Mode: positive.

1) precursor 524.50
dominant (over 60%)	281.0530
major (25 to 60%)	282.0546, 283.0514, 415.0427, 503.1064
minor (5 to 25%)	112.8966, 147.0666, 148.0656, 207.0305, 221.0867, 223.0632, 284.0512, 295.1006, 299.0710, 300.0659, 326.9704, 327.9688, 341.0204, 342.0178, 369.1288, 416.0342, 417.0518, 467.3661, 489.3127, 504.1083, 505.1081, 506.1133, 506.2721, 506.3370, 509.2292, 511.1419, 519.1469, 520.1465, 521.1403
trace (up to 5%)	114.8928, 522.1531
Likely siloxane background ion. Retention time: 6.0 min.

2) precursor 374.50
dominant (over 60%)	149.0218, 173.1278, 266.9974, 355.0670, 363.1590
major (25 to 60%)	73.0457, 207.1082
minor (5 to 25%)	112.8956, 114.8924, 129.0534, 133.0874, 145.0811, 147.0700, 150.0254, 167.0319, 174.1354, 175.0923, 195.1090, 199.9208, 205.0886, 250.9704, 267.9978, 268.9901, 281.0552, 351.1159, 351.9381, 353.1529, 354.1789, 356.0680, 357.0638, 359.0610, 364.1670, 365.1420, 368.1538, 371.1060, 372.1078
Likely siloxane background ion. This scan alone may not settle the call. Retention time: 6.0 min.

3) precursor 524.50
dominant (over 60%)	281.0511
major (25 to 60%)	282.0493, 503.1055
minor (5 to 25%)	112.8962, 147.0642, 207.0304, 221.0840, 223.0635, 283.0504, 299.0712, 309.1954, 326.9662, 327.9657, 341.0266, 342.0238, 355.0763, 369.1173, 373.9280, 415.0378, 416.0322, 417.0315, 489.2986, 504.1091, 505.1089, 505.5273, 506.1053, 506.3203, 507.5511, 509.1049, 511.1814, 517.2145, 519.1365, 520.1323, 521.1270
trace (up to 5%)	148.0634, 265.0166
Likely siloxane background ion. Retention time: 6.0 min.

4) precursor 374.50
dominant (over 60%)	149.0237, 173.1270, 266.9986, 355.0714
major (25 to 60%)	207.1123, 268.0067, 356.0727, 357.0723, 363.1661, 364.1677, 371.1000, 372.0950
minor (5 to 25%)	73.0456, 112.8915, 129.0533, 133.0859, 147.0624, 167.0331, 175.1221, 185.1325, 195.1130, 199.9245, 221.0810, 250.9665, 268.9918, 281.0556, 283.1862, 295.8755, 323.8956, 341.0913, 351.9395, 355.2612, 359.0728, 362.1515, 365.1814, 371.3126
Likely siloxane background ion. This scan alone may not settle the call. Retention time: 6.0 min.

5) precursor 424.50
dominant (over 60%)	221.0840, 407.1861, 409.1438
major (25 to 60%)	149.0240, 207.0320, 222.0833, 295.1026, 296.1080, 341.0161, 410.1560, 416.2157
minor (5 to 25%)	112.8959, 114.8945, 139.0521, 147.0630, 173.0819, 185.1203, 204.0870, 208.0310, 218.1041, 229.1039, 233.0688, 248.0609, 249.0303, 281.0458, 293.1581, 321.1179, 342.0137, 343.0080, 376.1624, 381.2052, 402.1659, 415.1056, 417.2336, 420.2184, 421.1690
Likely siloxane background ion. This scan alone may not settle the call. Retention time: 6.0 min.

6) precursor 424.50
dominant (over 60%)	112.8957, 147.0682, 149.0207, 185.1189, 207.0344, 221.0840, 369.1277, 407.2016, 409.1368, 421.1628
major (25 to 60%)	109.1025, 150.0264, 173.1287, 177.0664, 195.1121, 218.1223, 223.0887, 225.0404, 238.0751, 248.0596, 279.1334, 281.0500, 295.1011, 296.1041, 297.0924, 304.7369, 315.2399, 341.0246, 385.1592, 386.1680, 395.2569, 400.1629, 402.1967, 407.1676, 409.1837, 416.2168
Likely siloxane background ion. This scan alone may not settle the call. Retention time: 6.0 min.

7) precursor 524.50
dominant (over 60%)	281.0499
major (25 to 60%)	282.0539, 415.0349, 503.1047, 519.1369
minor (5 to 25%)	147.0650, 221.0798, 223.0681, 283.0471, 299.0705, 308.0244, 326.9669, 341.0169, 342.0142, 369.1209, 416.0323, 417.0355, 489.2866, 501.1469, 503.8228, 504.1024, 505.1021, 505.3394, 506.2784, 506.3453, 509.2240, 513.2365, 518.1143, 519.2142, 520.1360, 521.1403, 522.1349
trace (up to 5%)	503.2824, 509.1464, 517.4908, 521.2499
Likely siloxane background ion. Retention time: 6.0 min.

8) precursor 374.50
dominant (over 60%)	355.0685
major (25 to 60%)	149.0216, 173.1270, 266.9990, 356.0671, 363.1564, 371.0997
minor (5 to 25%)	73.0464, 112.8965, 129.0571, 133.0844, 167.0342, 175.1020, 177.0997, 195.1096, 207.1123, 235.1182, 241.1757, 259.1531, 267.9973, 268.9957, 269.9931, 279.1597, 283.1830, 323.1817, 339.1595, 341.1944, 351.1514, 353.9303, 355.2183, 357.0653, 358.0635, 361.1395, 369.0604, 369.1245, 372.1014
Likely siloxane background ion. Retention time: 6.0 min.

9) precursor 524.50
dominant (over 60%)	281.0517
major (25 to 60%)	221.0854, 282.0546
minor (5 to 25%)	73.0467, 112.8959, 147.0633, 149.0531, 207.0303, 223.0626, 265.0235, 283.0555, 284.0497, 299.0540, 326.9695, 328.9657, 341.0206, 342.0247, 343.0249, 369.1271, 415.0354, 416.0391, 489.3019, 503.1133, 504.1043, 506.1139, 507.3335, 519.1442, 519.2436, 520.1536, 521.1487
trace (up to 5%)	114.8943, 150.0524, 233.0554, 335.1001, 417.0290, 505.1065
Likely siloxane background ion. Retention time: 6.0 min.

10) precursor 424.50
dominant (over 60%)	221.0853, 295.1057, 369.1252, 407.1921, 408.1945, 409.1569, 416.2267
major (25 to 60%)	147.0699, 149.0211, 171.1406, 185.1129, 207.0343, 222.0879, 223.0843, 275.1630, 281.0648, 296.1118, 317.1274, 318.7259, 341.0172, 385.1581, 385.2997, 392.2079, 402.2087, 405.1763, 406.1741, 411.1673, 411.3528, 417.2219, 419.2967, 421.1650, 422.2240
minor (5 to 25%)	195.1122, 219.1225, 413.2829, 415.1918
Likely siloxane background ion. This scan alone may not settle the call. Retention time: 6.0 min.

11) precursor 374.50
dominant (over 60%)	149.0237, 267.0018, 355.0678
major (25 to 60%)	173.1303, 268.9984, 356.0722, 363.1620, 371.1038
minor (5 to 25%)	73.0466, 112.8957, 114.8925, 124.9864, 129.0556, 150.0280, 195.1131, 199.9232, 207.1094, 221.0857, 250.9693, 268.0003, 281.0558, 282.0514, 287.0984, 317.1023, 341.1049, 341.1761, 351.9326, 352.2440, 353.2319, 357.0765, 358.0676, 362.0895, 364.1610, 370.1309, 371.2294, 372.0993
Likely siloxane background ion. This scan alone may not settle the call. Retention time: 6.0 min.

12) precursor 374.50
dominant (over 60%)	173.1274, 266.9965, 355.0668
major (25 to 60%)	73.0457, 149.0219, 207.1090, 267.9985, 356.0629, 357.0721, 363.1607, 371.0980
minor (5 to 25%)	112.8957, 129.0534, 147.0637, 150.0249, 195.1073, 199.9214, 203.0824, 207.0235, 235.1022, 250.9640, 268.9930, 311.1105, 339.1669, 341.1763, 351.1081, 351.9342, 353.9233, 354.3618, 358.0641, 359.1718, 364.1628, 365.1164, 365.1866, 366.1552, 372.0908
Likely siloxane background ion. This scan alone may not settle the call. Retention time: 6.0 min.

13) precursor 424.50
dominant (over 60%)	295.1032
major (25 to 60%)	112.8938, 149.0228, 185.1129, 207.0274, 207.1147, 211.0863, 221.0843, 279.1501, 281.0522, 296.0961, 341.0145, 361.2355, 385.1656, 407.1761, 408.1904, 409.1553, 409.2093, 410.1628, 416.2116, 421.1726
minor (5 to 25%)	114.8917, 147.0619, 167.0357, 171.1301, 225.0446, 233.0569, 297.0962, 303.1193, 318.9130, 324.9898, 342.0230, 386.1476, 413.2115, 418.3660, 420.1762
Likely siloxane background ion. This scan alone may not settle the call. Retention time: 6.0 min.

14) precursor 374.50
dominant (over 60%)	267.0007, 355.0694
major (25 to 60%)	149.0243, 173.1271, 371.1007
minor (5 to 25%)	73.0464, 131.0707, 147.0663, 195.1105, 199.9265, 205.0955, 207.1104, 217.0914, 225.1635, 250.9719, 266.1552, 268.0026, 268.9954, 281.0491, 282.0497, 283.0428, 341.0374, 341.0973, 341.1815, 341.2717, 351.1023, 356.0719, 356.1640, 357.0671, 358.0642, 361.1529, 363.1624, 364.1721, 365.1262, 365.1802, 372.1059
Likely siloxane background ion. Retention time: 6.1 min.

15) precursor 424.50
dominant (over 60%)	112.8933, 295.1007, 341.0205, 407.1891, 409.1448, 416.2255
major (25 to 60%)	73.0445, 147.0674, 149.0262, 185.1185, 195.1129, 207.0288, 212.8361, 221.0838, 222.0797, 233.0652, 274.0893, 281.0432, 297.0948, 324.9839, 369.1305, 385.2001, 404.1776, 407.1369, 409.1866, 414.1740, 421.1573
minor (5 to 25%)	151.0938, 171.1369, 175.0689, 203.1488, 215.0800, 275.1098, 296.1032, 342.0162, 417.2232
Likely siloxane background ion. This scan alone may not settle the call. Retention time: 6.0 min.

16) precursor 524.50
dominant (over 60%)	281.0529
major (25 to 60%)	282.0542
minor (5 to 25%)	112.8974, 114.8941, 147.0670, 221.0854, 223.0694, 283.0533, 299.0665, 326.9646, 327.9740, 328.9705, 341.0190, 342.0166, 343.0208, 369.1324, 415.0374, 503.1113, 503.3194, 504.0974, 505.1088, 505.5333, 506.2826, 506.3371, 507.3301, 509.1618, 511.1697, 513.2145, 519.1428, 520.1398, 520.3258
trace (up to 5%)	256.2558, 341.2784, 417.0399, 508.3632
Likely siloxane background ion. Retention time: 6.0 min.

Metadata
Species: Homo sapiens
MS platform: TripleTOF 5600+
This injection: method: SWATH positive mode; clinical group: NASH with hepatocellular carcinoma; material: serum
Data set: Metabolomics and Lipidomics Screening Reveal Reprogrammed Signaling Pathways toward Cancer Development in Non-Alcoholic Steatohepatitis
